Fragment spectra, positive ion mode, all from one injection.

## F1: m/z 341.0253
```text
78.034|70 C5H4N+;
97.040|129 C4H5N2O+;
98.060|72 C5H8NO+;
110.060|947 C6H8NO+;
121.039|114 C6H5N2O+;
127.086|226 C6H11N2O+;
138.102|67 C7H12N3+;
141.065|391 C6H9N2O2+;
152.082|122 C7H10N3O+;
153.065|999 C7H9N2O2+;
167.128|265;
169.144|224;
170.092|643 C7H12N3O2+;
171.939|189 C5H3BrNO+;
173.936|163;
212.965|126 C7H6BrN2O+;
214.963|115;
341.023|71 C12H14BrN4O3+ (precursor)
```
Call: Ion C12H14BrN4O3+, likely [M+H]+ of C12H13BrN4O3; structure open. This scan alone may not settle the call. Retention time: 5.4 min.

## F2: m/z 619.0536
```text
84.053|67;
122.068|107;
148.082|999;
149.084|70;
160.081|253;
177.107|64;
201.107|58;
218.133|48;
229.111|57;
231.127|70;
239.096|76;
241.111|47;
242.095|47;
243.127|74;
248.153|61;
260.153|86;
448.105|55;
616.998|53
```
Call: Ion C22H25Br2N10O2+, likely [M+H]+ of C22H24Br2N10O2; structure open. This scan alone may not settle the call. Retention time: 6.2 min.
Chance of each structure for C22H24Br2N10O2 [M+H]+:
Sceptrin, N=c1[nH]cc(C2C(CNC(=O)c3cc(Br)c[nH]3)C(CNC(=O)c3cc(Br)c[nH]3)C2c2c[nH]c(=N)[nH]2)[nH]1, p=0.32
Ageliferin, Nc1nc(C2c3[nH]c(N)nc3CC(CNC(=O)c3cc(Br)c[nH]3)C2CNC(=O)c2cc(Br)c[nH]2)c[nH]1, p=0.22
Nc1ncc(C(CCNC(=O)c2cc(Br)c[nH]2)c2[nH]c(N)nc2C=CCNC(=O)c2cc(Br)c[nH]2)[nH]1, p=0.07
something else, p=0.39

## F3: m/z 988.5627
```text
110.072|76 C5H8N3+;
235.119|34;
301.129|52;
332.172|72;
349.199|32;
467.240|63;
495.235|208;
496.238|58;
580.324|49;
608.319|191;
609.321|60;
665.341|79;
847.483|45;
875.477|132;
876.480|62;
960.565|77 C49H74N11O9+ (loss of CO);
961.571|47;
988.559|999 C50H74N11O10+ (precursor)
```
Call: Ion C50H74N11O10+, likely [M+H]+ of C50H73N11O10; structure open. Retention time: 6.7 min.

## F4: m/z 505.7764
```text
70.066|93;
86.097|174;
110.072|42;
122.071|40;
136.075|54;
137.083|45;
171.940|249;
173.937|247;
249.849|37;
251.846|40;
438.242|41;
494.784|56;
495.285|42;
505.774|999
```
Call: By mass alone: 86.097 C5H12N+, 70.066 C4H8N+. No confident formula. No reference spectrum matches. Retention time: 6.8 min.

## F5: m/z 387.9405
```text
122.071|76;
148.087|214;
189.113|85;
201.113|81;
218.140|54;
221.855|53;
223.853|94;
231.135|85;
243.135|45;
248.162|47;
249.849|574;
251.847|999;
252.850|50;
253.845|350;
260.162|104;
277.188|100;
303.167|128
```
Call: Ion formula probably C11H12Br2N5O+. Some main peaks are unassigned, so the spectrum may be mixed. Retention time: 6.8 min.

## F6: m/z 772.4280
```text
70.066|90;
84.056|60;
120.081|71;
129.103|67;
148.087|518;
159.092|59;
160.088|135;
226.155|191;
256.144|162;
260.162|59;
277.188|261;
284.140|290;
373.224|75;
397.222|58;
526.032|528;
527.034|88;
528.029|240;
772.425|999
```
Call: By mass alone: 159.092 C10H11N2+, 120.081 C8H10N+, 70.066 C4H8N+. No confident formula. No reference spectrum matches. Retention time: 7.0 min.

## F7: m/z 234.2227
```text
69.071|7 C5H9+;
79.055|15 C6H7+;
81.071|24 C6H9+;
82.066|8 C5H8N+;
84.082|8 C5H10N+;
91.055|11 C7H7+;
93.070|18 C7H9+;
94.066|10 C6H8N+;
95.086|24 C7H11+;
96.082|27 C6H10N+;
105.071|13 C8H9+;
107.087|12 C8H11+;
109.101|9 C8H13+;
121.101|8 C9H13+;
206.190|29 C14H24N+ (loss of C2H4);
213.198|31;
214.206|11;
234.222|999 C16H28N+ (precursor)
```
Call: Ion C16H28N+, likely [M+H]+ of C16H27N; structure open. Retention time: 7.3 min.

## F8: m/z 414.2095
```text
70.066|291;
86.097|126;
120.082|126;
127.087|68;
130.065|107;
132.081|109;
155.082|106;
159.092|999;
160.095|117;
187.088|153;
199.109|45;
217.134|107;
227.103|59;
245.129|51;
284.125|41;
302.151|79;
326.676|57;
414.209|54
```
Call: By mass alone: 132.081 C9H10N+, 130.065 C9H8N+, 120.082 C8H10N+, 86.097 C5H12N+, 70.066 C4H8N+. No confident formula. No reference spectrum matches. Retention time: 7.5 min.

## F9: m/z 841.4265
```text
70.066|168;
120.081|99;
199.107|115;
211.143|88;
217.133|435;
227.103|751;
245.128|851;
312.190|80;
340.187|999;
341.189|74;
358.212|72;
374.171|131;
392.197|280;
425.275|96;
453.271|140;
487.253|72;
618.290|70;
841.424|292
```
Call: By mass alone: 120.081 C8H10N+, 70.066 C4H8N+. No confident formula. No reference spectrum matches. Retention time: 8.0 min.

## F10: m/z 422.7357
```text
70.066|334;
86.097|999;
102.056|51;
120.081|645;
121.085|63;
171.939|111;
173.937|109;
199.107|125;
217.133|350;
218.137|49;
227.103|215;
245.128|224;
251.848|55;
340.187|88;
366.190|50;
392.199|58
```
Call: By mass alone: 120.081 C8H10N+, 102.056 C4H8NO2+, 86.097 C5H12N+, 70.066 C4H8N+. No confident formula. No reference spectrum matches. Retention time: 8.0 min.

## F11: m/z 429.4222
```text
72.082|221 C4H10N+;
81.071|64 C6H9+;
109.102|52 C8H13+;
119.086|78 C9H11+;
123.117|52 C9H15+;
133.065|362;
140.143|444 C9H18N+;
149.133|86 C11H17+;
171.940|100;
173.937|80;
297.133|70;
429.420|999 C29H53N2+ (precursor)
```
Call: Ion formula probably C29H53N2+. This scan alone may not settle the call. Retention time: 8.3 min.
Chance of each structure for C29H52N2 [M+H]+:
CC(C)=CCNCCCCN(CC=C(C)C)CC1C(C)=CCC2C(C)(C)CCCC12C, p=0.38
something else, p=0.62

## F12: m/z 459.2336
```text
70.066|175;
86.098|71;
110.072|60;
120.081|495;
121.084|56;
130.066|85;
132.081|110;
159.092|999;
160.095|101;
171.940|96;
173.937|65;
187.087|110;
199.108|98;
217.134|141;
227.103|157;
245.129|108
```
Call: By mass alone: 132.081 C9H10N+, 130.066 C9H8N+, 120.081 C8H10N+, 86.098 C5H12N+, 70.066 C4H8N+. No confident formula. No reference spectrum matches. Retention time: 8.4 min.

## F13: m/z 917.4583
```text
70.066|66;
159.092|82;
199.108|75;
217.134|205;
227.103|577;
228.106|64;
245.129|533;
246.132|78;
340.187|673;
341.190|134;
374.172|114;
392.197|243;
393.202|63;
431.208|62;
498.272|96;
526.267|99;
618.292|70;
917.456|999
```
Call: By mass alone: 159.092 C10H11N2+, 70.066 C4H8N+. No confident formula. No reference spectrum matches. Retention time: 8.4 min.

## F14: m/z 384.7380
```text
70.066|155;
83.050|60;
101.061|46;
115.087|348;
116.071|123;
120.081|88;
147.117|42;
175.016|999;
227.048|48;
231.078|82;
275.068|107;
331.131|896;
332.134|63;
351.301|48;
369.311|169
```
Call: By mass alone: 120.081 C8H10N+, 116.071 C5H10NO2+, 115.087 C5H11N2O+, 83.050 C5H7O+, 70.066 C4H8N+. No confident formula. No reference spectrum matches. Retention time: 8.5 min.

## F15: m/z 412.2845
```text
107.086|56 C8H11+;
119.085|999 C9H11+;
120.089|51;
135.080|95 C9H11O+;
300.289|306;
301.293|65;
412.281|263 C26H38NO3+ (precursor)
```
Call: Ion formula probably C26H38NO3+. Another ion of the same compound would help confirm this. Retention time: 8.6 min.

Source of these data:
Organism or sample type: Axinella (sponge)
Sample: method: C18 reversed phase, positive ESI, Bruker ImpactII Qq-TOF; setting: Solomon Islands; extract: dichloromethane-methanol (1:1); material: frozen sponge tissue
Study: Mass spec data for marine sponges of disparate phylogeny
Accession: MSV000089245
